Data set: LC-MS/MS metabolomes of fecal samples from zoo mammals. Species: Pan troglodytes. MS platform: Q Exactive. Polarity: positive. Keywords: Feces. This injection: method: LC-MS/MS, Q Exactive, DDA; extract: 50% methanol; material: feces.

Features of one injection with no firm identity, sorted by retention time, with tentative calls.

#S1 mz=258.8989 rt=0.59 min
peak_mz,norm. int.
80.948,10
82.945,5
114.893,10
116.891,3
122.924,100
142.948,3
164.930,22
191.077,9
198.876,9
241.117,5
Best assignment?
Likely inorganic or metal-containing ion.

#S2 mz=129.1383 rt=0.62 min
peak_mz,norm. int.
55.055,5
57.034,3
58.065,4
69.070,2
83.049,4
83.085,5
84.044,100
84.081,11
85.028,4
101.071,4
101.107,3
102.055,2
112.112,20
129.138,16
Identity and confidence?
Likely formula C7H16N2 ([M+H]+, ion C7H17N2+). Much of the strong signal is not assigned to this ion.

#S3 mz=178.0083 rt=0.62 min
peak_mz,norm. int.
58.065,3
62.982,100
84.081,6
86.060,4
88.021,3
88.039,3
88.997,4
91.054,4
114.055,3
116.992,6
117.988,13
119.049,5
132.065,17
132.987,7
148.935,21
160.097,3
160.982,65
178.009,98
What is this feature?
Likely inorganic or metal-containing ion.

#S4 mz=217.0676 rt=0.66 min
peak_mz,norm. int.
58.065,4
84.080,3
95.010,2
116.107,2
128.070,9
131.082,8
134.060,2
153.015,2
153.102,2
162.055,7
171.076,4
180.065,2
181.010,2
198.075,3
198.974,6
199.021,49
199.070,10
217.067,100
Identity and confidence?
Composition C7H14NaO6+; not identified further. This ion alone may not settle the call.

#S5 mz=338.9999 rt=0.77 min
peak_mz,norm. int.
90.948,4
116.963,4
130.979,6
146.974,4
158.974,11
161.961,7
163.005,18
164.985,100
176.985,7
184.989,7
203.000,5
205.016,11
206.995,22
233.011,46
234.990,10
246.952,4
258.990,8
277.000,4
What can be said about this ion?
Reads as iron adduct ion (FeC9H15O10+).

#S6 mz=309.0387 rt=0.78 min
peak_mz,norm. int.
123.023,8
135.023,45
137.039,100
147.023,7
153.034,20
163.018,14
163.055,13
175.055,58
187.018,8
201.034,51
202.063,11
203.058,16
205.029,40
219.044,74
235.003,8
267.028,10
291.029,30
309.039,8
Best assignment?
Neutral losses: H2O to 291.029, C2H2O to 267.028. Small ions: 163.055 C13H7+. Ranked ion formulas (unconfirmed): C9H15N2O6P2+ (97% of fragment height).

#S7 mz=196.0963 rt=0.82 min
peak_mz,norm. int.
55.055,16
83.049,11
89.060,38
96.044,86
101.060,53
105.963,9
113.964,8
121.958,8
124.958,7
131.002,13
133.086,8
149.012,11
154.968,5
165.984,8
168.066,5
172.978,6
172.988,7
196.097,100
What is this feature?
Likely formula C10H13NO3 ([M+H]+, ion C10H14NO3+).
Peaks:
  m/z 55.055 C4H7+ (loss of C6H7NO3)
  m/z 83.049 C5H7O+ (loss of C5H7NO2)
  m/z 89.060 C4H9O2+ (loss of C6H5NO)
  m/z 96.044 C5H6NO+ (loss of C5H8O2)
  m/z 101.060 C5H9O2+ (loss of C5H5NO)
  m/z 168.066 C8H10NO3+ (loss of C2H4)
  m/z 196.097 C10H14NO3+ (precursor)

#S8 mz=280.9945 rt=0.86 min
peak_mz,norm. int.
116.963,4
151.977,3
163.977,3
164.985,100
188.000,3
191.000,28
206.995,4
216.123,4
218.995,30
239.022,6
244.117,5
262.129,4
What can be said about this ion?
Reads as iron adduct ion (FeC7H13O8+).

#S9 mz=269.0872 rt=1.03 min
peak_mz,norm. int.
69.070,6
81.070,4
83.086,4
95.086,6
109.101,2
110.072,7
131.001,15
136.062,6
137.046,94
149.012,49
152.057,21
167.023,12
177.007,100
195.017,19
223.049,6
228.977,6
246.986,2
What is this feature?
Composition C10H13N4O5+; not identified further. This scan alone may not settle the call.

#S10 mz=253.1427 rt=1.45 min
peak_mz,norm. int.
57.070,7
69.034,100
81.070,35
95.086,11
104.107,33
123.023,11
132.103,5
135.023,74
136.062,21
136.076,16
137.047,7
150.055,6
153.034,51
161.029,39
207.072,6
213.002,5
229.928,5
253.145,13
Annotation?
Small ions: 136.062 C5H6N5+, 104.107 C5H14NO+, 95.086 C7H11+, 81.070 C6H9+, 69.034 C4H5O+, 57.070 C4H9+. Commonly read as 136.062 (protonated adenine), 104.107 (choline), though other structures fit.

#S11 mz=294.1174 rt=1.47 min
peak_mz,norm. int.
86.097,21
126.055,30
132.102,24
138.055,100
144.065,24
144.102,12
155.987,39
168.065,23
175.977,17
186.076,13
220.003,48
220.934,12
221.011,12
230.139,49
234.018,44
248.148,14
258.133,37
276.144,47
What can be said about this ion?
[M+H]+ of C11H19NO8; best candidate, uncertain: N-Acetylmuramic Acid, CC(=O)NC1C(O)OC(CO)C(O)C1OC(C)C(=O)O.

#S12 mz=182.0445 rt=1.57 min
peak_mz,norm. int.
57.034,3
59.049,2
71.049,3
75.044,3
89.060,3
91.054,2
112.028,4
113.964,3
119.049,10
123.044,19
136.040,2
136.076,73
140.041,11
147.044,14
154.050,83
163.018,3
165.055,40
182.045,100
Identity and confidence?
Likely formula C8H7NO4 ([M+H]+, ion C8H8NO4+).

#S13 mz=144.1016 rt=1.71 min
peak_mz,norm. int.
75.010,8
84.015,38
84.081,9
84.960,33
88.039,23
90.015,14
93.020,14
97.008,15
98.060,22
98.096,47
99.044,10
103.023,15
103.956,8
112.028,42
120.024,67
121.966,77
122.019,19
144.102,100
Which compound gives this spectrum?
Tentative composition C7H14NO2+. Much of the strong signal is not assigned to this ion.

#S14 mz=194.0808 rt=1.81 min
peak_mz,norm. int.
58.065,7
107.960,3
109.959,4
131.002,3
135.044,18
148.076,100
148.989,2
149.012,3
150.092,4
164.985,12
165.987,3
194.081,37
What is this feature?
Tentative composition C10H12NO3+. This ion alone may not settle the call.
Peaks:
  m/z 58.065 C3H8N+ (loss of C7H4O3)
  m/z 135.044 C8H7O2+ (loss of C2H5NO)
  m/z 148.076 C9H10NO+ (loss of CH2O2)
  m/z 150.092 C9H12NO+ (loss of CO2)
  m/z 194.081 C10H12NO3+ (precursor)

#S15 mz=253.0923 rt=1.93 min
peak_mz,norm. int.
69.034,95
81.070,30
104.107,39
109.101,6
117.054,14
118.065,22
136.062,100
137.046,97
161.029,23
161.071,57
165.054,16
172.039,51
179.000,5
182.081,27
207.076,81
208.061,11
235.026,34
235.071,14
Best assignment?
Composition C10H13N4O4+; not identified further. This ion alone may not settle the call.
Peaks:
  m/z 69.034 C4H5O+ (loss of C6H8N4O3)
  m/z 81.070 C6H9+ (loss of C4H4N4O4)
  m/z 109.101 C8H13+ (loss of C2N4O4)
  m/z 117.054 C5H9O3+ (loss of C5H4N4O)
  m/z 118.065 C8H8N+ (loss of C2H5N3O4)
  m/z 137.046 C5H5N4O+ (loss of C5H8O3)
  m/z 161.071 C9H9N2O+ (loss of CH4N2O3)
  m/z 182.081 C9H12NO3+ (loss of CHN3O)

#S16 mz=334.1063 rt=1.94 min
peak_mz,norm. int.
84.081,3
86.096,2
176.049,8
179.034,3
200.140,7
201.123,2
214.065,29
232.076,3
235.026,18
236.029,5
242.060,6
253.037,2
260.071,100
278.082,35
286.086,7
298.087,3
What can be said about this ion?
Tentative composition C12H20N3O6S+. This scan alone may not settle the call.
Peaks:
  m/z 176.049 C5H10N3O2S+ (loss of C7H10O4)
  m/z 200.140 C9H18N3O2+ (loss of C3H2O4S)
  m/z 214.065 C8H12N3O2S+ (loss of C4H8O4)
  m/z 235.026 C8H11O6S+ (loss of C4H9N3)
  m/z 242.060 C9H12N3O3S+ (loss of C3H8O3)
  m/z 260.071 C9H14N3O4S+ (loss of C3H6O2)
  m/z 286.086 C11H16N3O4S+ (loss of CH4O2)

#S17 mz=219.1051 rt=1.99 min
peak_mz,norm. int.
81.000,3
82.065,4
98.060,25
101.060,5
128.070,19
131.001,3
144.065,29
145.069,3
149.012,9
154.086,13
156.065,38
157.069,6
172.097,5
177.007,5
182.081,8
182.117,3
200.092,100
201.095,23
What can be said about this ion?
Likely formula C9H15NO5 ([M+H]+, ion C9H16NO5+). The selected precursor is its M+1 isotope peak.

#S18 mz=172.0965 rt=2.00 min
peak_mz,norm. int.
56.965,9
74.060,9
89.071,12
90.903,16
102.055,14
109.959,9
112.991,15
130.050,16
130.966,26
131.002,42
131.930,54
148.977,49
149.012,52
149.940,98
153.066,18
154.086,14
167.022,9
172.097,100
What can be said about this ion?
Tentative composition C8H14NO3+. This ion alone may not settle the call. Much of the strong signal is not assigned to this ion.

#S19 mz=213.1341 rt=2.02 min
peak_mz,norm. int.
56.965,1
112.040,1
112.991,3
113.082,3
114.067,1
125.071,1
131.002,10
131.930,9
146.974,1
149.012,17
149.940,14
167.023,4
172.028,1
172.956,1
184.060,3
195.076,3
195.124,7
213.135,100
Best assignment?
Neutral losses: H2O to 195.124. Small ions: 125.071 C6H9N2O+, 113.082 C4H9N4+.

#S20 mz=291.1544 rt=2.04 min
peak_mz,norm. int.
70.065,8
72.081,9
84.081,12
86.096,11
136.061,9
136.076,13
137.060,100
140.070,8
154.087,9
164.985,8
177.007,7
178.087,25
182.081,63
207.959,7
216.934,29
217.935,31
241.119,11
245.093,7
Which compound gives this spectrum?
Tentative composition C12H23N2O6+. This ion alone may not settle the call.
Peaks:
  m/z 70.065 C4H8N+
  m/z 72.081 C4H10N+
  m/z 84.081 C5H10N+
  m/z 86.096 C5H12N+
  m/z 136.076 C8H10NO+ (loss of C4H13NO5)
  m/z 137.060 C8H9O2+ (loss of C4H14N2O4)
  m/z 140.070 C7H10NO2+ (loss of C5H13NO4)
  m/z 154.087 C8H12NO2+ (loss of C4H11NO4)
  m/z 178.087 C10H12NO2+ (loss of C2H11NO4)
  m/z 182.081 C9H12NO3+ (loss of C3H11NO3)
  m/z 241.119 C11H17N2O4+ (loss of CH6O2)

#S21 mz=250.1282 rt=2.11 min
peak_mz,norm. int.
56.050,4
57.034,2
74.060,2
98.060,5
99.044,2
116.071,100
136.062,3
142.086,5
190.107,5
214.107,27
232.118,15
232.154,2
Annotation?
Tentative composition C10H20NO6+.
Peaks:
  m/z 56.050 C3H6N+ (loss of C7H14O6)
  m/z 98.060 C5H8NO+ (loss of C5H12O5)
  m/z 116.071 C5H10NO2+ (loss of C5H10O4)
  m/z 142.086 C7H12NO2+ (loss of C3H8O4)
  m/z 190.107 C8H16NO4+ (loss of C2H4O2)
  m/z 214.107 C10H16NO4+ (loss of 2 H2O)
  m/z 232.118 C10H18NO5+ (loss of H2O)

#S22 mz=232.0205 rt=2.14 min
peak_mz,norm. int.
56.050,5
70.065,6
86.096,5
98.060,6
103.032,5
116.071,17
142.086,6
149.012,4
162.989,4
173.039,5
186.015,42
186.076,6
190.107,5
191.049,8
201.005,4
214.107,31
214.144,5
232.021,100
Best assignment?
Tentative composition C7H10N3O2S2+. The call may need more than this one scan.

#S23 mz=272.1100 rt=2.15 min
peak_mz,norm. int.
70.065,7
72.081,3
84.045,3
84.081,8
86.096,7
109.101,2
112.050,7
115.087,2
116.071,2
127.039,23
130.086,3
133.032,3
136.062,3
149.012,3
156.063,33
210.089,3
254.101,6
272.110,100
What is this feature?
Tentative composition C10H19NNaO6+. This ion alone may not settle the call.
Peaks:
  m/z 70.065 C4H8N+
  m/z 72.081 C4H10N+
  m/z 84.045 C4H6NO+ (loss of C6H13NaO5)
  m/z 84.081 C5H10N+ (loss of C5H9NaO6)
  m/z 86.096 C5H12N+ (loss of C5H7NaO6)
  m/z 109.101 C8H13+ (loss of C2H6NNaO6)
  m/z 116.071 C5H10NO2+ (loss of C5H9NaO4)
  m/z 127.039 C6H7O3+ (loss of C4H12NNaO3)
  m/z 130.086 C6H12NO2+ (loss of C4H7NaO4)
  m/z 156.063 C5H11NNaO3+ (loss of C5H8O3)
  m/z 272.110 C10H19NNaO6+ (precursor)

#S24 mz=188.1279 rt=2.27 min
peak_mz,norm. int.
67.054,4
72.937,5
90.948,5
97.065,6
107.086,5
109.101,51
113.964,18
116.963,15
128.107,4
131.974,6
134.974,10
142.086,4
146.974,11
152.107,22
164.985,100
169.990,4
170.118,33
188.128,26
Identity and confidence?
Tentative composition C9H18NO3+. The call may need more than this one scan.

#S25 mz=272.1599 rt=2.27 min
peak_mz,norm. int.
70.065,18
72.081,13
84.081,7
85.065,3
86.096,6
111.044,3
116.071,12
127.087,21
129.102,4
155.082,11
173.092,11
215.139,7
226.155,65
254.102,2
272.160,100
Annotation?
Tentative composition C12H22N3O4+.
Peaks:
  m/z 70.065 C4H8N+
  m/z 72.081 C4H10N+
  m/z 84.081 C5H10N+ (loss of C7H12N2O4)
  m/z 85.065 C5H9O+ (loss of C7H13N3O3)
  m/z 86.096 C5H12N+ (loss of C7H10N2O4)
  m/z 111.044 C6H7O2+ (loss of C6H15N3O2)
  m/z 116.071 C5H10NO2+ (loss of C7H12N2O2)
  m/z 127.087 C6H11N2O+ (loss of C6H11NO3)
  m/z 129.102 C6H13N2O+ (loss of C6H9NO3)
  m/z 155.082 C7H11N2O2+ (loss of C5H11NO2)
  m/z 173.092 C7H13N2O3+ (loss of C5H9NO)
  m/z 215.139 C10H19N2O3+ (loss of C2H3NO)
  m/z 226.155 C11H20N3O2+ (loss of CH2O2)
  m/z 272.160 C12H22N3O4+ (precursor)
